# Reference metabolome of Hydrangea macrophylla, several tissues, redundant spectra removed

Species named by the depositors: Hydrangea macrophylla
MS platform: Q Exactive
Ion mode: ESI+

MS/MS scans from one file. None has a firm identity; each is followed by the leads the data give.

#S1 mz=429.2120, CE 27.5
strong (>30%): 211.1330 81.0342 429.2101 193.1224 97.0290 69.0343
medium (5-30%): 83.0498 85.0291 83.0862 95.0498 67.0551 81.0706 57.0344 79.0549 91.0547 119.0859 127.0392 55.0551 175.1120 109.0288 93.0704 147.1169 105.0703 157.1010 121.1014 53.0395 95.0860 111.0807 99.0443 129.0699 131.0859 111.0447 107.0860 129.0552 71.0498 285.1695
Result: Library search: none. Tentative formulas, best first: C21H33O9+ 0.72. The first would be C21H32O9 as [M+H]+. Under C21H33O9+: peaks explained: 285.1695 C15H25O5+, 211.1330 C12H19O3+, 193.1224 C12H17O2+, 175.1120 C12H15O+, 157.1010 C12H13+, 147.1169 C11H15+, 131.0859 C10H11+, 129.0699 C10H9+, 129.0552 C6H9O3+, 127.0392 C6H7O3+, 121.1014 C9H13+, 119.0859 C9H11+, 111.0807 C7H11O+, 111.0447 C6H7O2+, 109.0288 C6H5O2+, 107.0860 C8H11+, 105.0703 C8H9+, 99.0443 C5H7O2+, 97.0290 C5H5O2+, 95.0860 C7H11+, 95.0498 C6H7O+, 93.0704 C7H9+, 91.0547 C7H7+, 85.0291 C4H5O2+, 83.0862 C6H11+, 83.0498 C5H7O+, 81.0706 C6H9+, 81.0342 C5H5O+, 79.0549 C6H7+, 71.0498 C4H7O+, 69.0343 C4H5O+, 67.0551 C5H7+, 57.0344 C3H5O+, 55.0551 C4H7+, 53.0395 C4H5+.

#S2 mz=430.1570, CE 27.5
strong (>30%): 136.0618 [C5H6N5+]
medium (5-30%): 430.1570 [C16H24N5O9+ precursor]
weak (<5%): 85.0291 268.1031 97.0289 69.0343 119.0354 137.0461
Result: [M+H]+ of C16H23N5O9; a weak lead is Nc1ncnc2c1ncn2C1OC(CO)C(OC2OC(CO)C(O)C(O)C2O)C1O or something close to it. Likely class: Purine nucleosides.
Structure candidates for C16H23N5O9 [M+H]+, most likely first: Nc1ncnc2c1ncn2C1OC(CO)C(OC2OC(CO)C(O)C(O)C2O)C1O, p=24%; Nc1ncnc2c1ncn2C1OC(COC2OC(CO)C(O)C(O)C2O)C(O)C1O (in silico), p=7%; something else, p=69%

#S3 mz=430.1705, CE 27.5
strong (>30%): 86.0971 [C5H12N+] 268.1190 [C13H18NO5+] 207.0651 [C11H11O4+] 84.0815 [C5H10N+] 91.0549 [C7H7+] 70.0659 [C4H8N+] 120.0811 [C8H10N+] 85.0289 [C4H5O2+] 250.1083 [C13H16NO4+] 225.0760 [C11H13O5+] 95.0496 [C6H7O+] 72.0815 [C4H10N+] 167.0705 [C9H11O3+] 129.1025 69.0342 [C4H5O+] 123.0442 [C7H7O2+] 147.0443 [C9H7O2+]
medium (5-30%): 57.0344 [C3H5O+] 97.0289 [C5H5O2+] 81.0343 [C5H5O+] 84.0451 [C4H6NO+] 175.0398 [C10H7O3+] 105.0701 [C8H9+] 269.0924 55.0550 [C4H7+] 101.0715 121.0649 [C8H9O+] 236.1361 107.0496 [C7H7O+] 127.0396 [C6H7O3+] 194.0579 [C10H10O4+•] 136.0763 [C8H10NO+] 205.0860 [C12H13O3+] 67.0551 [C5H7+] 228.1341 69.0708 [C5H9+]
Result: Ion formula probably C19H28NO10+.

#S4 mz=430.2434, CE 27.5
strong (>30%): 268.1181 [C13H18NO5+] 250.1075 250.1805 [C15H24NO2+] 137.0961 [C9H13O+] 236.0919 [C12H14NO4+] 107.0859 [C8H11+] 85.0291 [C4H5O2+]
medium (5-30%): 107.0496 [C7H7O+] 69.0343 [C4H5O+] 193.0499 [C10H9O4+] 220.1697 [C14H22NO+] 165.0548 [C9H9O3+] 218.0814 [C12H12NO3+] 204.0864 [C8H14NO5+] 81.0343 [C5H5O+] 232.1700 [C15H22NO+] 58.0660 [C3H8N+] 167.0708 [C9H11O3+] 105.0704 [C8H9+] 97.0290 [C5H5O2+] 191.0709 [C11H11O3+] 119.0859 [C9H11+] 159.0442 [C10H7O2+] 148.0760 [C9H10NO+] 91.0548 [C7H7+] 190.0862 [C11H12NO2+] 79.0551 [C6H7+] 95.0497 [C6H7O+] 209.0811 [C11H13O4+] 139.0388 [C7H7O3+] 177.0542 [C10H9O3+] 147.0433 70.0659 [C4H8N+] 131.0494 [C9H7O+] 123.0808 [C8H11O+] 176.0703 [C10H10NO2+]
Result: Ion formula probably C21H36NO8+.

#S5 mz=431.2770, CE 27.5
strong (>30%): 431.2764 [C24H40NaO5+ precursor]
weak (<5%): 95.0860 [C7H11+] 362.2054 119.0854 [C9H11+] 81.0707 [C6H9+] 121.1012 [C9H13+] 91.0549 [C7H7+] 112.9999 131.0862 [C10H11+] 262.1181 [C13H19NaO4+•] 67.0550 [C5H7+] 69.0707 [C5H9+] 93.0703 [C7H9+] 169.0263 105.0704 [C8H9+] 98.9845 189.1252 [C11H18NaO+] 190.9631 107.0858 [C8H11+] 55.0552 [C4H7+] 275.8149 371.9239 70.9808 253.1361 83.0860 [C6H11+]
Result: Ion formula probably C24H40NaO5+.

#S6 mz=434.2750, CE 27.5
strong (>30%): 97.0653 [C6H9O+] 79.0549 [C6H7+] 95.0497 [C6H7O+] 259.0973 260.0996 219.1748 [C15H23O+] 133.1012 [C10H13+] 81.0706 [C6H9+] 163.0391 [C9H7O3+] 67.0552 [C5H7+]
medium (5-30%): 105.0704 [C8H9+] 214.0937 69.0706 [C5H9+] 181.0493 [C9H9O4+] 242.0904 83.0497 [C5H7O+] 107.0860 [C8H11+] 93.0703 [C7H9+] 111.0450 [C6H7O2+] 85.0291 [C4H5O2+] 95.0861 [C7H11+] 173.0235 167.0707 [C9H11O3+] 98.0687 69.0343 [C4H5O+] 71.0498 [C4H7O+] 91.0550 [C7H7+] 107.0496 [C7H7O+] 70.0659 213.0914 [C14H13O2+] 109.1015 [C8H13+] 215.0700 [C13H11O3+] 121.1013 [C9H13+] 164.0432 233.0813 [C13H13O4+] 56.9656
Result: Ion formula probably C21H40NO8+.

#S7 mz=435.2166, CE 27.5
strong (>30%): 435.2174 [C27H31O5+ precursor] 417.2057 79.0549 [C6H7+] 67.0551 [C5H7+] 237.0547 [C15H9O3+] 93.0705 [C7H9+] 91.0548 [C7H7+] 81.0706 [C6H9+] 105.0703 [C8H9+] 131.0856 [C10H11+] 95.0860 [C7H11+] 55.0551 [C4H7+] 238.0623 [C15H10O3+•] 117.0702 [C9H9+] 119.0858 [C9H11+] 145.1012 [C11H13+] 251.0701 [C16H11O3+] 107.0859 [C8H11+] 319.1328 [C21H19O3+]
medium (5-30%): 173.0235 163.0392 [C9H7O3+] 69.0706 [C5H9+] 129.0702 [C10H9+] 121.1015 [C9H13+] 199.0392 [C12H7O3+] 95.0497 [C6H7O+] 143.0857 [C11H11+] 107.0496 [C7H7O+] 133.1012 [C10H13+] 273.1851 [C18H25O2+] 157.1012 [C12H13+] 249.0548 [C16H9O3+] 109.1016 [C8H13+] 391.2256 133.0648 [C9H9O+] 159.1171 [C12H15+]
Result: Ion formula probably C27H31O5+.

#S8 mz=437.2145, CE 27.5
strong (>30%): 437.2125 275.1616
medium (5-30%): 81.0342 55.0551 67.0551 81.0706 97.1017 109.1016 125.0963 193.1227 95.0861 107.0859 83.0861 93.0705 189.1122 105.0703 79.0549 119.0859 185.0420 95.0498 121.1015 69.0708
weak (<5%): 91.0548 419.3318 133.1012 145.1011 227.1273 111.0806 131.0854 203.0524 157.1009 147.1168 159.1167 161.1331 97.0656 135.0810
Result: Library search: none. Tentative formulas, best first: C21H34NaO8+ 0.28. Precursor loses C6H10O5 to 275.1616. By mass alone: 125.0963 C8H13O+, 121.1015 C9H13+, 119.0859 C9H11+, 109.1016 C8H13+, 107.0859 C8H11+, 105.0703 C8H9+, 97.1017 C7H13+, 95.0861 C7H11+, 95.0498 C6H7O+, 93.0705 C7H9+, 91.0548 C7H7+, 83.0861 C6H11+, 81.0342 C5H5O+.

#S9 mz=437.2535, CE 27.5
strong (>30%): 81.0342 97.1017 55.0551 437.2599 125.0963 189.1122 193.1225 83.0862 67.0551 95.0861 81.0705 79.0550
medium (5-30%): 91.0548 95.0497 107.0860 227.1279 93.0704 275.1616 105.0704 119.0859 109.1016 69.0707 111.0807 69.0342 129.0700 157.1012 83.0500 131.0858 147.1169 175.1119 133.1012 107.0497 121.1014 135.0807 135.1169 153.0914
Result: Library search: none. No confident formula. By mass alone: 157.1012 C12H13+, 153.0914 C9H13O2+, 147.1169 C11H15+, 135.1169 C10H15+, 135.0807 C9H11O+, 133.1012 C10H13+, 131.0858 C10H11+, 129.0700 C10H9+, 125.0963 C8H13O+, 121.1014 C9H13+, 119.0859 C9H11+, 111.0807 C7H11O+, 109.1016 C8H13+, 107.0860 C8H11+, 107.0497 C7H7O+, 105.0704 C8H9+, 97.1017 C7H13+, 95.0861 C7H11+, 95.0497 C6H7O+, 93.0704 C7H9+, 91.0548 C7H7+, 83.0862 C6H11+, 81.0705 C6H9+. Possible markers: 91.0548 (benzyl or tropylium).

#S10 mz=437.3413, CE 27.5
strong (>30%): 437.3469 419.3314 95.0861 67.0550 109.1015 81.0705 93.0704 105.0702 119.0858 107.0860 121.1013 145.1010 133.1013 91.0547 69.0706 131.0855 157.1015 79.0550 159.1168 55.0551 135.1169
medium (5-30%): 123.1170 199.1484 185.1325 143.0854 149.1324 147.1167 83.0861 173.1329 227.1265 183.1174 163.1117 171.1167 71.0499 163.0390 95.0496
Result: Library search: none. No confident formula. Precursor loses H2O to 419.3314. By mass alone: 173.1329 C13H17+, 163.1117 C11H15O+, 159.1168 C12H15+, 157.1015 C12H13+, 149.1324 C11H17+, 135.1169 C10H15+, 133.1013 C10H13+, 131.0855 C10H11+, 123.1170 C9H15+, 121.1013 C9H13+, 119.0858 C9H11+, 109.1015 C8H13+, 107.0860 C8H11+, 105.0702 C8H9+, 95.0861 C7H11+, 95.0496 C6H7O+, 93.0704 C7H9+, 91.0547 C7H7+, 83.0861 C6H11+, 81.0705 C6H9+. Possible markers: 91.0547 (benzyl or tropylium).

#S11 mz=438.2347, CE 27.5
strong (>30%): 136.0618 [C5H6N5+]
medium (5-30%): 81.0342 [C5H5O+]
weak (<5%): 193.1225 [C12H17O2+] 438.2371 [C20H32N5O6+ precursor] 420.2246 95.0497 81.0706 83.0862 267.1595 67.0550 79.0548 91.0550 204.1017 313.1189 175.1118 285.1697 69.0342 93.0703 97.0652 131.0858 157.1012 105.0702 107.0497 252.0948 55.0549 70.0657 97.0288 119.0354 133.1014 137.0460 271.1013
Result: C20H32N5O6+; most likely C20H31N5O6 as [M+H]+. No structure assigned.

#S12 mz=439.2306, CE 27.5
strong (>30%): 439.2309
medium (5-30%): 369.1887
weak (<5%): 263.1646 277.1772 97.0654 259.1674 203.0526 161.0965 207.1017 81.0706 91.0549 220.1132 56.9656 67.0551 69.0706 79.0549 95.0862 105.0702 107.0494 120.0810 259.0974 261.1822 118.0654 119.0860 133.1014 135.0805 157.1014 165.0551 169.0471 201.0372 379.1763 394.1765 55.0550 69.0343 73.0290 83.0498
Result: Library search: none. No confident formula. Precursor loses C6H12O6 to 259.1674. By mass alone: 157.1014 C12H13+, 135.0805 C9H11O+, 133.1014 C10H13+, 120.0810 C8H10N+, 119.0860 C9H11+, 118.0654 C8H8N+, 107.0494 C7H7O+, 105.0702 C8H9+, 97.0654 C6H9O+, 95.0862 C7H11+, 91.0549 C7H7+, 83.0498 C5H7O+, 73.0290 C3H5O2+. Possible markers: 91.0549 (benzyl or tropylium).

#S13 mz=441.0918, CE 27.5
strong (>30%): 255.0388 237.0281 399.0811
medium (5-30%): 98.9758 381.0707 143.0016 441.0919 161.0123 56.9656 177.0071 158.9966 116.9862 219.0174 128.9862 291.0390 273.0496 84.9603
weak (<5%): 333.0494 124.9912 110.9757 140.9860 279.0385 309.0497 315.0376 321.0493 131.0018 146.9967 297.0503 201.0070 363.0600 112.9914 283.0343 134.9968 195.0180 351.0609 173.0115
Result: Likely metal adduct ion.

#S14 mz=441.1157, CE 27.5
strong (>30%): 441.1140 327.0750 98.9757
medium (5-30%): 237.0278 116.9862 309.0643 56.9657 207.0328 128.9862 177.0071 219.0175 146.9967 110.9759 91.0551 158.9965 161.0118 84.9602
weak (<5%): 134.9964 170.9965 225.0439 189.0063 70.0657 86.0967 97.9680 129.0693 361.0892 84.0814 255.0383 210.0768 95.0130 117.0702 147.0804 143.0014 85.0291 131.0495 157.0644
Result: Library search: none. No confident formula. By mass alone: 86.0967 C5H12N+, 84.0814 C5H10N+, 70.0657 C4H8N+.

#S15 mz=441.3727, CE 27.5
strong (>30%): 95.0861 [C7H11+] 441.3737 [C30H49O2+ precursor] 109.1015 [C8H13+] 81.0706 [C6H9+] 405.3523 [C30H45+] 121.1015 [C9H13+] 119.0860 [C9H11+] 107.0859 [C8H11+] 423.3615 133.1012 [C10H13+] 191.1802 [C14H23+] 67.0549 [C5H7+]
medium (5-30%): 135.1172 [C10H15+] 123.1170 [C9H15+] 69.0708 [C5H9+] 93.0705 [C7H9+] 105.0703 [C8H9+] 159.1176 [C12H15+] 147.1168 [C11H15+] 137.1325 [C10H17+] 149.1327 [C11H17+] 173.1328 [C13H17+] 145.1008 [C11H13+] 203.1796 [C15H23+] 163.1477 [C12H19+] 189.1630 205.1951 [C15H25+] 55.0552 [C4H7+] 235.1695 [C15H23O2+] 175.1483 [C13H19+] 83.0862 [C6H11+] 177.1642 [C13H21+] 187.1481 [C14H19+] 111.1175 [C8H15+] 215.1799 [C16H23+] 231.2112 [C17H27+]
Result: C30H49O2+; most likely C30H48O2 as [M+H]+. No structure assigned. Likely class: Prenol lipids.
Structure candidates for C30H48O2 [M+H]+, most likely first: allobetulone, CC1(C)CCC23CCC4(C)C(CCC5C6(C)CCC(=O)C(C)(C)C6CCC54C)C2C1OC3, p=8%; Canophyllal, CC1C(=O)CCC2C1(C)CCC1C2(C)CCC2(C)C3CC(C)(C)CCC3(C=O)CCC12C, p=6%; something else, p=86%

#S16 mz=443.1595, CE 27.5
strong (>30%): 122.0715 [C6H8N3+] 123.0793 [C6H9N3+•] 443.1596 [C18H27N4O7S+ precursor] 281.1068 [C12H17N4O2S+]
medium (5-30%): 81.0454 [C4H5N2+] 82.0532
weak (<5%): 165.0774 55.0425 54.0347 85.0289 160.0428 69.0343 172.0431 282.1099 97.0290 108.0559 144.0478
Result: Ion formula probably C18H27N4O7S+.
Structure candidates for C18H26N4O7S [M+H]+, most likely first: Cc1ncc(Cn2c(C)c(CCOC3OC(CO)C(O)C(O)C3O)sc2=O)c(N)n1 (in silico), p=17%; something else, p=83%
